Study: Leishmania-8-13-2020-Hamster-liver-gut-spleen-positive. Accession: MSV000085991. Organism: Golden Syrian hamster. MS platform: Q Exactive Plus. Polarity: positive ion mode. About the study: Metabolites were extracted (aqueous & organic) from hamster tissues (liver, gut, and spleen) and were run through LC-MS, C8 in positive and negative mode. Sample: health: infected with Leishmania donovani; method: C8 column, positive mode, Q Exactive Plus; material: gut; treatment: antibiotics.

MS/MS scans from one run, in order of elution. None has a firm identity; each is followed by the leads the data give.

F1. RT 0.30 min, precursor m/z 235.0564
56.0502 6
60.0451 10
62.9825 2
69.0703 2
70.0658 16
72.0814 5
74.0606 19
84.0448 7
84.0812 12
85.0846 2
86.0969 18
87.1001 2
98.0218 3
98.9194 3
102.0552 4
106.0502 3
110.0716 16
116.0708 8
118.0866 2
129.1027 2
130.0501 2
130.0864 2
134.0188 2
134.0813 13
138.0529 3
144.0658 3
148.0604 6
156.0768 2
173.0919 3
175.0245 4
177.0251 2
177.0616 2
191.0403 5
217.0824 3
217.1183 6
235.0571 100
Ion formula probably C6H13KN4NaO2+. Another ion of the same compound would help confirm this.
Peaks:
235.0571: C6H13KN4NaO2+ (precursor)
175.0245: C5H9KN2NaO+ (loss of CH4N2O)
138.0529: C5H9NNaO2+ (loss of CH4KN3)
129.1027: C6H13N2O+
118.0866: C5H12NO2+
116.0708: C5H10NO2+
110.0716: C5H8N3+
102.0552: C4H8NO2+
98.0218: C2H5NNaO2+
86.0969: C5H12N+
84.0812: C5H10N+
84.0448: C4H6NO+
74.0606: C3H8NO+
72.0814: C4H10N+
70.0658: C4H8N+
60.0451: C2H6NO+
56.0502: C3H6N+

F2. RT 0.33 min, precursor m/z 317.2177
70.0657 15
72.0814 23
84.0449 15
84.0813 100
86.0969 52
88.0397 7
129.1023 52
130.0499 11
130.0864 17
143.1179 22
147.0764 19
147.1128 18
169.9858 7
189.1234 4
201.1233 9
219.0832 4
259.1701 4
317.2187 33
Tentatively isoleucylglycyllysine, CCC(C)C(N)C(=O)NCC(=O)NC(CCCCN)C(=O)O or a related isomer (C14H28N4O4, [M+H]+).
Peaks:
317.2187: C14H29N4O4+ (precursor)
201.1233: C9H17N2O3+
189.1234: C8H17N2O3+
147.1128: C6H15N2O2+
147.0764: C5H11N2O3+
143.1179: C7H15N2O+
130.0864: C6H12NO2+
130.0499: C5H8NO3+
129.1023: C6H13N2O+
88.0397: C3H6NO2+
86.0969: C5H12N+
84.0813: C5H10N+
84.0449: C4H6NO+
72.0814: C4H10N+
70.0657: C4H8N+
Candidates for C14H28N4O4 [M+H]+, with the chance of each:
leucylglycyllysine, CC(C)CC(N)C(=O)NCC(=O)NC(CCCCN)C(=O)O (0.15)
isoleucylglycyllysine, CCC(C)C(N)C(=O)NCC(=O)NC(CCCCN)C(=O)O (0.06)
other (0.79)

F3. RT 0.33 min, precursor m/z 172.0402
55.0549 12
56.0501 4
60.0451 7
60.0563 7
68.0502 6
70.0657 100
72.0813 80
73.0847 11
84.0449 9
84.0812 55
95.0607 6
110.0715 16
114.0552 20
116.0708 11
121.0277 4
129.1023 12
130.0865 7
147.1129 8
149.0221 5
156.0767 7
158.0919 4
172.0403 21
[M+Na]+ of C5H11NO2S; best candidate, uncertain: Methionine, CSCCC(N)C(=O)O.
Peaks:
172.0403: C5H11NNaO2S+ (precursor)
116.0708: C5H10NO2+ (loss of HNaS)
114.0552: C5H8NO2+ (loss of H3NaS)
84.0812: C5H10N+ (loss of HNaO2S)
84.0449: C4H6NO+ (loss of CH5NaOS)
72.0813: C4H10N+ (loss of CHNaO2S)
70.0657: C4H8N+
68.0502: C4H6N+
60.0451: C2H6NO+
56.0501: C3H6N+
55.0549: C4H7+
Candidates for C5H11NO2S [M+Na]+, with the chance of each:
Methionine, CSCCC(N)C(=O)O (0.63)
other (0.37)

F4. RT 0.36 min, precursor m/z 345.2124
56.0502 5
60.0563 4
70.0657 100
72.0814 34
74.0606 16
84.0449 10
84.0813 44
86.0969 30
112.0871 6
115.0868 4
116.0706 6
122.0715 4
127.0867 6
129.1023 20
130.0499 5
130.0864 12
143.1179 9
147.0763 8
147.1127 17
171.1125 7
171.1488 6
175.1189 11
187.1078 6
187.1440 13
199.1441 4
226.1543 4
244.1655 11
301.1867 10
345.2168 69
Ranked ion formulas (unconfirmed): C15H29N4O5+ 0.80. If right, neutral C15H28N4O5, [M+H]+. If C15H29N4O5+: fragments: 301.1867 C13H25N4O4+, 244.1655 C11H22N3O3+, 199.1441 C10H19N2O2+, 187.1440 C9H19N2O2+, 187.1078 C8H15N2O3+, 175.1189 C6H15N4O2+, 171.1488 C9H19N2O+, 171.1125 C8H15N2O2+, 147.1127 C6H15N2O2+, 147.0763 C5H11N2O3+, 143.1179 C7H15N2O+, 130.0864 C6H12NO2+, 130.0499 C5H8NO3+, 129.1023 C6H13N2O+, 127.0867 C6H11N2O+, 122.0715 C6H8N3+, 116.0706 C5H10NO2+, 115.0868 C5H11N2O+, 112.0871 C5H10N3+, 86.0969 C5H12N+, 84.0813 C5H10N+, 84.0449 C4H6NO+, 74.0606 C3H8NO+, 72.0814 C4H10N+, 70.0657 C4H8N+, 56.0502 C3H6N+. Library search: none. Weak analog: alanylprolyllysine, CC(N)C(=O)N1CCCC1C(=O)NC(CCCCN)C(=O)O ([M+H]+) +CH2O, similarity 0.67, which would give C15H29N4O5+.

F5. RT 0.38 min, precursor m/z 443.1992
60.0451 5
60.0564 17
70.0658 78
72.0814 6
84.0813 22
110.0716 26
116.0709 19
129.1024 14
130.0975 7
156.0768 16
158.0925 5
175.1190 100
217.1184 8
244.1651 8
Fragments with one fitting formula: 158.0925 C6H12N3O2+, 156.0768 C6H10N3O2+, 130.0975 C5H12N3O+, 116.0709 C5H10NO2+, 110.0716 C5H8N3+, 84.0813 C5H10N+, 72.0814 C4H10N+, 70.0658 C4H8N+, 60.0451 C2H6NO+. Often a marker: 110.0716 (histidine immonium), 84.0813 (lysine or pipecolate immonium), 70.0658 (proline immonium); isomers are possible. Ranked ion formulas (unconfirmed): C19H28N6NaO5+ 0.27. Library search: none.

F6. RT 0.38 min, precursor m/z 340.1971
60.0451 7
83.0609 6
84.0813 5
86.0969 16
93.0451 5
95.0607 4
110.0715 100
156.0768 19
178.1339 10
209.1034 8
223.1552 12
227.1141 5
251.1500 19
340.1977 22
Tentatively CC(C)CC(N)C(=O)NC(Cc1cnc[nH]1)C(=O)NC(C)C(=O)O or a related isomer (C15H25N5O4, [M+H]+). Likely class: Polypeptides.
Peaks:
340.1977: C15H26N5O4+ (precursor)
251.1500: C12H19N4O2+ (loss of C3H7NO2)
227.1141: C9H15N4O3+
223.1552: C11H19N4O+
209.1034: C9H13N4O2+
178.1339: C10H16N3+
156.0768: C6H10N3O2+
110.0715: C5H8N3+
95.0607: C5H7N2+
93.0451: C5H5N2+
86.0969: C5H12N+
84.0813: C5H10N+
83.0609: C4H7N2+
60.0451: C2H6NO+

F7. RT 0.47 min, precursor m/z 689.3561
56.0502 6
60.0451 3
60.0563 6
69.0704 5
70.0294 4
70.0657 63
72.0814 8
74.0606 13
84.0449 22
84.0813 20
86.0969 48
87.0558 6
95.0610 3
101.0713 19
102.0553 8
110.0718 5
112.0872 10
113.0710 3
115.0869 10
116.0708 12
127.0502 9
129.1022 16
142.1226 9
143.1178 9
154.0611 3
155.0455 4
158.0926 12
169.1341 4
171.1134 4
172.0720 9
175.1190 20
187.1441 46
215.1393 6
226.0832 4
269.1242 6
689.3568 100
Fragments with one fitting formula: 172.0720 C6H10N3O3+, 171.1134 C8H15N2O2+, 169.1341 C9H17N2O+, 158.0926 C6H12N3O2+, 155.0455 C6H7N2O3+, 154.0611 C6H8N3O2+, 127.0502 C5H7N2O2+, 116.0708 C5H10NO2+, 115.0869 C5H11N2O+, 112.0872 C5H10N3+, 102.0553 C4H8NO2+, 101.0713 C4H9N2O+, 95.0610 C5H7N2+, 87.0558 C3H7N2O+, 86.0969 C5H12N+, 84.0813 C5H10N+, 84.0449 C4H6NO+, 74.0606 C3H8NO+, 72.0814 C4H10N+, 70.0657 C4H8N+, 70.0294 C3H4NO+, 69.0704 C5H9+, 60.0451 C2H6NO+, 56.0502 C3H6N+. Often a marker: 86.0969 (leucine or isoleucine immonium), 84.0813 (lysine or pipecolate immonium), 84.0449 (glutamate or glutamine fragment); isomers are possible. No confident formula. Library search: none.

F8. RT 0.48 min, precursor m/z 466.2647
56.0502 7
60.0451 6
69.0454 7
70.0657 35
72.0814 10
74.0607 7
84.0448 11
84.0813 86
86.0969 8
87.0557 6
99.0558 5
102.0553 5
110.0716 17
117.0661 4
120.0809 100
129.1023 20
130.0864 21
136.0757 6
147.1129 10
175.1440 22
Fragments with one fitting formula: 147.1129 C6H15N2O2+, 120.0809 C8H10N+, 110.0716 C5H8N3+, 87.0557 C3H7N2O+, 86.0969 C5H12N+, 84.0813 C5H10N+, 84.0448 C4H6NO+, 74.0607 C3H8NO+, 72.0814 C4H10N+, 70.0657 C4H8N+, 69.0454 C3H5N2+, 60.0451 C2H6NO+, 56.0502 C3H6N+. Often a marker: 120.0809 (phenylalanine immonium), 110.0716 (histidine immonium), 84.0813 (lysine or pipecolate immonium); isomers are possible. Ranked ion formulas (unconfirmed): C22H36N5O6+ 0.49. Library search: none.

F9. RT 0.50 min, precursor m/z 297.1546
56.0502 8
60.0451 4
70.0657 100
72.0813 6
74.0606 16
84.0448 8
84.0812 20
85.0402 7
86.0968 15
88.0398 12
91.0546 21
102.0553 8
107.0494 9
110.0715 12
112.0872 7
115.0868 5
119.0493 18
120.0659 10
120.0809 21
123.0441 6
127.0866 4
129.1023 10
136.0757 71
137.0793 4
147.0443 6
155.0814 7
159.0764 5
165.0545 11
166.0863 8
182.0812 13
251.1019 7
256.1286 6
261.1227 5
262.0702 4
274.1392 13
Fragments with one fitting formula: 159.0764 C6H11N2O3+, 120.0809 C8H10N+, 120.0659 C4H10NO3+, 112.0872 C5H10N3+, 110.0715 C5H8N3+, 102.0553 C4H8NO2+, 91.0546 C7H7+, 88.0398 C3H6NO2+, 86.0968 C5H12N+, 85.0402 C3H5N2O+, 84.0812 C5H10N+, 84.0448 C4H6NO+, 74.0606 C3H8NO+, 72.0813 C4H10N+, 70.0657 C4H8N+, 56.0502 C3H6N+. Often a marker: 120.0809 (phenylalanine immonium), 91.0546 (benzyl or tropylium), 84.0812 (lysine or pipecolate immonium); isomers are possible. Ranked ion formulas (unconfirmed): C13H21N4O4+ 0.38. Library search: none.

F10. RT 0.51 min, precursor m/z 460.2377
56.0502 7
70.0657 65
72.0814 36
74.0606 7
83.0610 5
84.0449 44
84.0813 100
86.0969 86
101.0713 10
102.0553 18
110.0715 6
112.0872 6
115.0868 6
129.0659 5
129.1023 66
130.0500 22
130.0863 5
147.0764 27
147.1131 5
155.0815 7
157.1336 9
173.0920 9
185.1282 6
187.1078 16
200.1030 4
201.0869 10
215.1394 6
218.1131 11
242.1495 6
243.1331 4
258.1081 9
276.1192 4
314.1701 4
C19H34N5O8+; most likely C19H33N5O8 as [M+H]+. No structure assigned.
Peaks:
276.1192: C10H18N3O6+
258.1081: C10H16N3O5+
242.1495: C11H20N3O3+
215.1394: C10H19N2O3+
201.0869: C8H13N2O4+
200.1030: C8H14N3O3+
187.1078: C8H15N2O3+
185.1282: C9H17N2O2+
173.0920: C7H13N2O3+
157.1336: C8H17N2O+
155.0815: C7H11N2O2+
147.1131: C6H15N2O2+
147.0764: C5H11N2O3+
130.0863: C6H12NO2+
130.0500: C5H8NO3+
129.1023: C6H13N2O+
129.0659: C5H9N2O2+
115.0868: C5H11N2O+
112.0872: C5H10N3+
110.0715: C5H8N3+
102.0553: C4H8NO2+
101.0713: C4H9N2O+
86.0969: C5H12N+
84.0813: C5H10N+
84.0449: C4H6NO+
83.0610: C4H7N2+
74.0606: C3H8NO+
72.0814: C4H10N+
70.0657: C4H8N+
56.0502: C3H6N+

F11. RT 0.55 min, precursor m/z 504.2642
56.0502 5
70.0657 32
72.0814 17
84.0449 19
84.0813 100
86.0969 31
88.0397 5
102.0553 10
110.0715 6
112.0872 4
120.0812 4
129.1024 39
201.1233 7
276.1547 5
Fragments with one fitting formula: 110.0715 C5H8N3+, 102.0553 C4H8NO2+, 86.0969 C5H12N+, 84.0813 C5H10N+, 84.0449 C4H6NO+, 72.0814 C4H10N+, 70.0657 C4H8N+, 56.0502 C3H6N+. Often a marker: 86.0969 (leucine or isoleucine immonium), 84.0813 (lysine or pipecolate immonium), 84.0449 (glutamate or glutamine fragment); isomers are possible. No confident formula. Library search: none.

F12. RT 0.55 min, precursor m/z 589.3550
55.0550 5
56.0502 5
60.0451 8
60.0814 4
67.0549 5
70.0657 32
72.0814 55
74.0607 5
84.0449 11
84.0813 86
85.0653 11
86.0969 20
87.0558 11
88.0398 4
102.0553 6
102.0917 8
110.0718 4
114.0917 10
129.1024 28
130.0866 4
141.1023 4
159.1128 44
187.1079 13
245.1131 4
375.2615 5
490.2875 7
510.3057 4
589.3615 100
Fragments with one fitting formula: 114.0917 C6H12NO+, 102.0917 C5H12NO+, 102.0553 C4H8NO2+, 87.0558 C3H7N2O+, 86.0969 C5H12N+, 85.0653 C5H9O+, 84.0813 C5H10N+, 84.0449 C4H6NO+, 74.0607 C3H8NO+, 72.0814 C4H10N+, 70.0657 C4H8N+, 67.0549 C5H7+, 60.0451 C2H6NO+, 56.0502 C3H6N+, 55.0550 C4H7+. Often a marker: 86.0969 (leucine or isoleucine immonium), 84.0813 (lysine or pipecolate immonium), 70.0657 (proline immonium); isomers are possible. No confident formula. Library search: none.

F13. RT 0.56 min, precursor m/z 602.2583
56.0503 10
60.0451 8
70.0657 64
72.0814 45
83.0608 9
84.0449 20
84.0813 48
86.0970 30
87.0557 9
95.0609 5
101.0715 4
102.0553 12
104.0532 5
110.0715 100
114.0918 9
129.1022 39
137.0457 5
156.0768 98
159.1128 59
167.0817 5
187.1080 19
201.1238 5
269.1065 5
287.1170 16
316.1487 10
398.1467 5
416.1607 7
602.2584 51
Fragments with one fitting formula: 156.0768 C6H10N3O2+, 114.0918 C6H12NO+, 110.0715 C5H8N3+, 102.0553 C4H8NO2+, 95.0609 C5H7N2+, 87.0557 C3H7N2O+, 86.0970 C5H12N+, 84.0813 C5H10N+, 84.0449 C4H6NO+, 83.0608 C4H7N2+, 72.0814 C4H10N+, 70.0657 C4H8N+, 60.0451 C2H6NO+, 56.0503 C3H6N+. Often a marker: 110.0715 (histidine immonium), 86.0970 (leucine or isoleucine immonium), 84.0813 (lysine or pipecolate immonium); isomers are possible. No confident formula. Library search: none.

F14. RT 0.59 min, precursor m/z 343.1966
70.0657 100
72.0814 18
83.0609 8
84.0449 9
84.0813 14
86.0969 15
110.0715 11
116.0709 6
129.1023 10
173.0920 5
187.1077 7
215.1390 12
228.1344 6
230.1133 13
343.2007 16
Tentatively Leu-Asn-Pro, CC(C)CC(N)C(=O)NC(CC(N)=O)C(=O)N1CCCC1C(=O)O or a related isomer (C15H26N4O5, [M+H]+).
Peaks:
343.2007: C15H27N4O5+ (precursor)
230.1133: C9H16N3O4+
228.1344: C10H18N3O3+
215.1390: C10H19N2O3+
187.1077: C8H15N2O3+
173.0920: C7H13N2O3+
129.1023: C6H13N2O+
116.0709: C5H10NO2+
110.0715: C5H8N3+
86.0969: C5H12N+
84.0813: C5H10N+
84.0449: C4H6NO+
83.0609: C4H7N2+
72.0814: C4H10N+
70.0657: C4H8N+
Candidates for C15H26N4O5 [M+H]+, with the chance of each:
Leu-Asn-Pro, CC(C)CC(N)C(=O)NC(CC(N)=O)C(=O)N1CCCC1C(=O)O (0.05)
Gln-Val-Pro, CC(C)C(NC(=O)C(N)CCC(N)=O)C(=O)N1CCCC1C(=O)O (0.04)
Asn-Ile-Pro, CCC(C)C(NC(=O)C(N)CC(N)=O)C(=O)N1CCCC1C(=O)O (0.04)
other (0.87)

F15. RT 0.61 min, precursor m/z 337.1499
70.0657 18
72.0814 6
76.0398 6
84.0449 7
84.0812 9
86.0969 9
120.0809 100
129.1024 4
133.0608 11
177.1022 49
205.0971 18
Tentatively NCC(=O)NC(Cc1ccccc1)C(=O)NCC(=O)NCC(=O)O or a related isomer (C15H20N4O5, [M+H]+).
Peaks:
205.0971: C11H13N2O2+
177.1022: C10H13N2O+
133.0608: C4H9N2O3+
129.1024: C6H13N2O+
120.0809: C8H10N+
86.0969: C5H12N+
84.0812: C5H10N+
84.0449: C4H6NO+
76.0398: C2H6NO2+
72.0814: C4H10N+
70.0657: C4H8N+
Candidates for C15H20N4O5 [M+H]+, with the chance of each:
NCC(=O)NC(Cc1ccccc1)C(=O)NCC(=O)NCC(=O)O (0.52)
other (0.48)

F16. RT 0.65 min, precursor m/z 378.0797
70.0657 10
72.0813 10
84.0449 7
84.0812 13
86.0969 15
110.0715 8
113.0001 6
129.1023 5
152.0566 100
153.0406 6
Tentatively COCC1OC(n2cnc3c(=O)[nH]c(N)nc32)C(O)C1OP(=O)(O)O or a related isomer (C11H16N5O8P, [M+H]+).
Peaks:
129.1023: C6H13N2O+
113.0001: CH6O4P+
110.0715: C5H8N3+
86.0969: C5H12N+
84.0812: C5H10N+
84.0449: C4H6NO+
72.0813: C4H10N+
70.0657: C4H8N+
